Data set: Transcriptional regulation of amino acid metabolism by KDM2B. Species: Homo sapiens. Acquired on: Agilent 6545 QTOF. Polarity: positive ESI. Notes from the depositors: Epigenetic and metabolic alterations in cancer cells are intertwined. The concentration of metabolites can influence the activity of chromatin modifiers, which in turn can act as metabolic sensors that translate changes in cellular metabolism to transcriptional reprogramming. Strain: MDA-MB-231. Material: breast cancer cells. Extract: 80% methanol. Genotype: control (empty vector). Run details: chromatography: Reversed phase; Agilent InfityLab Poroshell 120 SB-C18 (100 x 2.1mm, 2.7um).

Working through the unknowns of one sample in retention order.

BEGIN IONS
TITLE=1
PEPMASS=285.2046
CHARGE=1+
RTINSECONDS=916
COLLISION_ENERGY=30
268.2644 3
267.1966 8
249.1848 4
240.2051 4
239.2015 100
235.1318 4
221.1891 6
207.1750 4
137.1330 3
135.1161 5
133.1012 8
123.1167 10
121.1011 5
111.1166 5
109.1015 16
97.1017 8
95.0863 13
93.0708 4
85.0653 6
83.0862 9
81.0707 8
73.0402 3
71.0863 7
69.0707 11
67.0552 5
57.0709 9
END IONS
Ion C16H29O4+, likely [M+H]+ of C16H28O4; structure open.
Assigned peaks: 57.0709 C4H9+; 67.0552 C5H7+; 69.0707 C5H9+; 71.0863 C5H11+; 81.0707 C6H9+; 83.0862 C6H11+; 85.0653 C5H9O+; 95.0863 C7H11+; 97.1017 C7H13+; 109.1015 C8H13+; 111.1166 C8H15+; 121.1011 C9H13+; 123.1167 C9H15+; 133.1012 C10H13+; 239.2015 C15H27O2+ (loss of CH2O2); 249.1848 C16H25O2+ (loss of 2 H2O); 267.1966 C16H27O3+ (loss of H2O)

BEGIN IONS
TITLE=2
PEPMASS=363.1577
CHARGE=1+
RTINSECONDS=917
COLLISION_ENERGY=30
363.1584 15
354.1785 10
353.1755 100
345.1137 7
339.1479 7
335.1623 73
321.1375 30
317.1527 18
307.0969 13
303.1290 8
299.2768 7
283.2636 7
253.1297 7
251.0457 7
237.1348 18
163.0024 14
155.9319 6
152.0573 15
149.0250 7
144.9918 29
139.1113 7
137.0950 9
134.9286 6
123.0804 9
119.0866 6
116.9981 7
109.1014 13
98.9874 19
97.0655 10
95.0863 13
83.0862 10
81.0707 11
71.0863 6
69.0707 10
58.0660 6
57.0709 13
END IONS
Mass differences fit C4H8 to 307.0969. Low-mass fragments fit 123.0804 C8H11O+, 109.1014 C8H13+, 97.0655 C6H9O+, 95.0863 C7H11+, 83.0862 C6H11+, 71.0863 C5H11+. No formula scored well. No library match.

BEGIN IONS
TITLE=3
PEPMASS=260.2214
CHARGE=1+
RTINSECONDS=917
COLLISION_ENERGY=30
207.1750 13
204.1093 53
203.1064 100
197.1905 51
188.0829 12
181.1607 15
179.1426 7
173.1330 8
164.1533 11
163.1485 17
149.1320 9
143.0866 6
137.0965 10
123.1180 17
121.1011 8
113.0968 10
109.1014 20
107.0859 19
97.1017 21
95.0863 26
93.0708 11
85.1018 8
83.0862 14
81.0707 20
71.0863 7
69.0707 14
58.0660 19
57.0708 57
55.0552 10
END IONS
The ion is C14H30NO3+. Another ion of the same compound would help confirm this.
Assigned peaks: 55.0552 C4H7+; 57.0708 C4H9+; 58.0660 C3H8N+; 69.0707 C5H9+; 71.0863 C5H11+; 81.0707 C6H9+; 83.0862 C6H11+; 85.1018 C6H13+; 93.0708 C7H9+; 95.0863 C7H11+; 97.1017 C7H13+; 107.0859 C8H11+; 109.1014 C8H13+; 113.0968 C7H13O+; 121.1011 C9H13+; 123.1180 C9H15+; 137.0965 C9H13O+; 149.1320 C11H17+; 163.1485 C12H19+ (loss of C2H11NO3); 197.1905 C13H25O+ (loss of CH5NO2); 207.1750 C14H23O+ (loss of 2 H2O + NH3)

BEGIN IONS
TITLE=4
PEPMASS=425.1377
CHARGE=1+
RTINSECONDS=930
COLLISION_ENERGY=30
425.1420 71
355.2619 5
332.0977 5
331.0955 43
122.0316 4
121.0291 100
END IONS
No formula scored well. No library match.

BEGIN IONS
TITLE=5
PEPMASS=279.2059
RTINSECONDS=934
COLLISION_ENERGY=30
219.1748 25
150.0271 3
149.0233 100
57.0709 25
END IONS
Ion C16H27N2O2+, likely [M+H]+ of C16H26N2O2; structure open. Some main peaks are unassigned, so the spectrum may be mixed.

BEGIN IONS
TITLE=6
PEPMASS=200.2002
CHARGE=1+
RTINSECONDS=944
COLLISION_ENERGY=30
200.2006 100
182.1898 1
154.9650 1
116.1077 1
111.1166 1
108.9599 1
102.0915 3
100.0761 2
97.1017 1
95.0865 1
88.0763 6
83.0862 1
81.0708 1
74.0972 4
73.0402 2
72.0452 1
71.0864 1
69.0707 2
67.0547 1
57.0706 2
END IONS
Ion C12H26NO+, likely [M+H]+ of C12H25NO; structure open.
Assigned peaks: 57.0706 C4H9+; 67.0547 C5H7+; 69.0707 C5H9+; 71.0864 C5H11+; 72.0452 C3H6NO+; 74.0972 C4H12N+; 81.0708 C6H9+; 83.0862 C6H11+; 88.0763 C4H10NO+; 95.0865 C7H11+; 97.1017 C7H13+; 100.0761 C5H10NO+; 102.0915 C5H12NO+ (loss of C7H14); 111.1166 C8H15+ (loss of C4H11NO); 116.1077 C6H14NO+ (loss of C6H12); 200.2006 C12H26NO+ (precursor)
Chance of each structure for C12H25NO [M+H]+: Dodecanamide, CCCCCCCCCCCC(N)=O: 0.27; something else: 0.73

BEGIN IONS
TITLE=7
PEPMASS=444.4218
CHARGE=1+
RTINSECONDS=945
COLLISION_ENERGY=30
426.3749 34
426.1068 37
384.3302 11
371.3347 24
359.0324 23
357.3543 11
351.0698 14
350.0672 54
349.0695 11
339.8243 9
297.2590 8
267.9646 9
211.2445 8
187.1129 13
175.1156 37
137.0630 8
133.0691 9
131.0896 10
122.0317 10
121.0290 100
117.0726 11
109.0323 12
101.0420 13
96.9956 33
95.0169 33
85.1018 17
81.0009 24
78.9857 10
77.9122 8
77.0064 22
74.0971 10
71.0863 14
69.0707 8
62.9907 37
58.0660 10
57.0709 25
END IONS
Low-mass fragments fit 85.1018 C6H13+, 74.0971 C4H12N+, 71.0863 C5H11+. No formula scored well. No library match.

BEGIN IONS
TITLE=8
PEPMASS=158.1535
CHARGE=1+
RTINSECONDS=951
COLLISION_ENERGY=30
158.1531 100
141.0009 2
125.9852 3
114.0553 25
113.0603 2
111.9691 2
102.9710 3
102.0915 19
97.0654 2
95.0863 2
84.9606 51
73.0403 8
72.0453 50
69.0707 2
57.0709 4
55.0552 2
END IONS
Ion C9H20NO+, likely [M+H]+ of C9H19NO; structure open.

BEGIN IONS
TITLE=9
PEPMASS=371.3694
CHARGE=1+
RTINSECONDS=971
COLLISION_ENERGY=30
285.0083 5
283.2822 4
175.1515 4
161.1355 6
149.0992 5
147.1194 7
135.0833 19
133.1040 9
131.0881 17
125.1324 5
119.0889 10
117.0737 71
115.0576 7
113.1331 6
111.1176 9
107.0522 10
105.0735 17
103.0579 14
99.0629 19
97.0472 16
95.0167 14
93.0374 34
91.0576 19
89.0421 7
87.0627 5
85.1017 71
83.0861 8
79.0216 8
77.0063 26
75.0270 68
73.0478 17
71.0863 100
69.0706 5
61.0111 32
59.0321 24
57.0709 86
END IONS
Low-mass fragments fit 113.1331 C8H17+, 111.1176 C8H15+, 85.1017 C6H13+, 83.0861 C6H11+, 71.0863 C5H11+, 69.0706 C5H9+. No formula scored well. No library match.

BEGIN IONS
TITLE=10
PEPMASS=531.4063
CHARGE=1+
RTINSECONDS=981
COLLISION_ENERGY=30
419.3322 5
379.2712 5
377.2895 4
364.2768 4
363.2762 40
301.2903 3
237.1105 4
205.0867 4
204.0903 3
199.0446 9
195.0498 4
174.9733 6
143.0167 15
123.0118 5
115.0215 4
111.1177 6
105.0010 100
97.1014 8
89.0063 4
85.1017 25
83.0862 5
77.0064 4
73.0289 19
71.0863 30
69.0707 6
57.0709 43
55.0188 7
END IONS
[M+H]+ of C30H58O5S; probably CCCCCCCCCCCCOC(=O)CCSCCC(=O)OCCCCCCC(O)CCCCC or a near isomer. Class: Carboxylic acids and derivatives.
Assigned peaks: 55.0188 C3H3O+; 57.0709 C4H9+; 69.0707 C5H9+; 71.0863 C5H11+; 73.0289 C3H5O2+; 83.0862 C6H11+; 85.1017 C6H13+; 89.0063 C3H5OS+; 97.1014 C7H13+; 105.0010 C3H5O2S+; 111.1177 C8H15+; 123.0118 C3H7O3S+; 143.0167 C6H7O2S+
Chance of each structure for C30H58O5S [M+H]+: Didodecyl 3,3'-sulphinylbispropionate, CCCCCCCCCCCCOC(=O)CC[S+]([O-])CCC(=O)OCCCCCCCCCCCC: 0.30; CCCCCCCCCCCCOC(=O)CCSCCC(=O)OCCCCCCC(O)CCCCC: 0.05; CCCCCCCCCCCCOC(=O)CCSCC(O)C(=O)OCCCCCCCCCCCC: 0.04; CC(C)CCCCCCCCCOC(=O)CC[S+]([O-])CCC(=O)OCCCCCCCCCC(C)C (in silico): 0.03; CCCCCCCCCCCCOC(=O)CCSCCC(=O)OCCCCCCCCCCCCO (in silico): 0.03; something else: 0.55

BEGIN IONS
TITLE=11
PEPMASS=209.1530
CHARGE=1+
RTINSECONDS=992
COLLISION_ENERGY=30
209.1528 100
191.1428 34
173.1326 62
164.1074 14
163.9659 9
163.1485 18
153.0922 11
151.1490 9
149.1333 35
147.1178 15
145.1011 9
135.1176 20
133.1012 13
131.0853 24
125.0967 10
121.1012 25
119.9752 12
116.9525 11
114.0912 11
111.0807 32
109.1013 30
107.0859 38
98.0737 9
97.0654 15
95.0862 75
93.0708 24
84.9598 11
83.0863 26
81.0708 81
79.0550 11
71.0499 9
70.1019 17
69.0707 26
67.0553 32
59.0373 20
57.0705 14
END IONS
Mass differences fit H2O to 191.1428, 2 H2O to 173.1326, CH2O2 to 163.1485, C2H4O2 to 149.1333. Low-mass fragments fit 164.1074 C10H14NO+, 163.1485 C12H19+, 151.1490 C11H19+, 149.1333 C11H17+, 147.1178 C11H15+, 135.1176 C10H15+, 133.1012 C10H13+, 125.0967 C8H13O+, 121.1012 C9H13+, 111.0807 C7H11O+, 109.1013 C8H13+, 107.0859 C8H11+, 97.0654 C6H9O+, 95.0862 C7H11+, 83.0863 C6H11+, 79.0550 C6H7+, 71.0499 C4H7O+, 57.0705 C4H9+. No formula scored well. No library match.

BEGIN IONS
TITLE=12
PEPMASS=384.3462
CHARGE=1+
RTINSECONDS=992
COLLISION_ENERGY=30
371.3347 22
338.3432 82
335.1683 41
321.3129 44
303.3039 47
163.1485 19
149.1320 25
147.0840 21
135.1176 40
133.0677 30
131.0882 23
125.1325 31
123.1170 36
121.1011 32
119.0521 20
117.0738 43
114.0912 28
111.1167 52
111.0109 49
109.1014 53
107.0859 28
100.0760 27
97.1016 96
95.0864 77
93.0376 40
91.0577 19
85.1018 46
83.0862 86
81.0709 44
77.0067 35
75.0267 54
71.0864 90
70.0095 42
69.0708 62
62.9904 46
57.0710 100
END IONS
Ion C23H46NO3+, likely [M+H]+ of C23H45NO3; structure open.
Assigned peaks: 57.0710 C4H9+; 69.0708 C5H9+; 71.0864 C5H11+; 81.0709 C6H9+; 83.0862 C6H11+; 85.1018 C6H13+; 95.0864 C7H11+; 97.1016 C7H13+; 100.0760 C5H10NO+; 107.0859 C8H11+; 109.1014 C8H13+; 111.1167 C8H15+; 114.0912 C6H12NO+; 121.1011 C9H13+; 123.1170 C9H15+; 125.1325 C9H17+; 135.1176 C10H15+; 149.1320 C11H17+; 163.1485 C12H19+; 338.3432 C22H44NO+ (loss of CH2O2)

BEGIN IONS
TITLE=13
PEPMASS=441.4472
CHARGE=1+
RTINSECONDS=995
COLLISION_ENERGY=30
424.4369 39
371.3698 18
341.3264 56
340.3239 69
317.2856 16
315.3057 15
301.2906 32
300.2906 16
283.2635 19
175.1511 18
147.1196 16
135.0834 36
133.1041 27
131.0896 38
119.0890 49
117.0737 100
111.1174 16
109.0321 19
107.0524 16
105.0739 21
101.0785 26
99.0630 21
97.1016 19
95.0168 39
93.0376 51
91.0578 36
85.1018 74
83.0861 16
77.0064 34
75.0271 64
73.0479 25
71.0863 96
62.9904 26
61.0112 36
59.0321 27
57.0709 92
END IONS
Low-mass fragments fit 111.1174 C8H15+, 97.1016 C7H13+, 85.1018 C6H13+, 83.0861 C6H11+, 71.0863 C5H11+. No formula scored well. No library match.

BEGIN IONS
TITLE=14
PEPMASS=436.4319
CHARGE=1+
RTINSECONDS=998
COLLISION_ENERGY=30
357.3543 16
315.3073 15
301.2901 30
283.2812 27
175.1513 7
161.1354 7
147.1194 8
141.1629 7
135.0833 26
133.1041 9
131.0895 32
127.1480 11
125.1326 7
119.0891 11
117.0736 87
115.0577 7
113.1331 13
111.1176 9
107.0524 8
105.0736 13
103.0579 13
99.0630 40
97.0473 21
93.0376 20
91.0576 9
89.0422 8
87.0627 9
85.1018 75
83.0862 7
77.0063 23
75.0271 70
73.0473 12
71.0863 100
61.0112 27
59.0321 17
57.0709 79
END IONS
Low-mass fragments fit 125.1326 C9H17+, 113.1331 C8H17+, 111.1176 C8H15+, 85.1018 C6H13+, 83.0862 C6H11+, 71.0863 C5H11+. No formula scored well. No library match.

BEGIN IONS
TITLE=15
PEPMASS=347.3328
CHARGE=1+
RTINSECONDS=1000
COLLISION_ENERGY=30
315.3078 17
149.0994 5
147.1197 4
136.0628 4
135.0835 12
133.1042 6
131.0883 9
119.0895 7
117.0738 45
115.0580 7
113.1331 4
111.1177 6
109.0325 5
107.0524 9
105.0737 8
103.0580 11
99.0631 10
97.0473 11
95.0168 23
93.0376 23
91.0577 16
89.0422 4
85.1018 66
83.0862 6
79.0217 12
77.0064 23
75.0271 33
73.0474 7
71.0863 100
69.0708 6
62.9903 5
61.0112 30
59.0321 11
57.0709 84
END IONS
Mass differences fit CH4O to 315.3078. Low-mass fragments fit 111.1177 C8H15+, 85.1018 C6H13+, 83.0862 C6H11+, 71.0863 C5H11+. No formula scored well. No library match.

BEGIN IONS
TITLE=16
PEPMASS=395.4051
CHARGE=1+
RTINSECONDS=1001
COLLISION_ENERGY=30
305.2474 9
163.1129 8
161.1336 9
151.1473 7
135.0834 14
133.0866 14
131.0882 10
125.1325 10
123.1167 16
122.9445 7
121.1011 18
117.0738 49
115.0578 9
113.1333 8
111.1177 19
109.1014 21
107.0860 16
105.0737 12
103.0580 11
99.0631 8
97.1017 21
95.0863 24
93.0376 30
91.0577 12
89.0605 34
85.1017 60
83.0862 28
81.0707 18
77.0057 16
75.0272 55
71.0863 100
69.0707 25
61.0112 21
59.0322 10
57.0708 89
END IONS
Low-mass fragments fit 161.1336 C12H17+, 133.0866 C6H13O3+, 125.1325 C9H17+, 121.1011 C9H13+, 113.1333 C8H17+, 111.1177 C8H15+, 109.1014 C8H13+, 107.0860 C8H11+, 97.1017 C7H13+, 95.0863 C7H11+, 89.0605 C4H9O2+, 85.1017 C6H13+, 83.0862 C6H11+, 71.0863 C5H11+. No formula scored well. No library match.
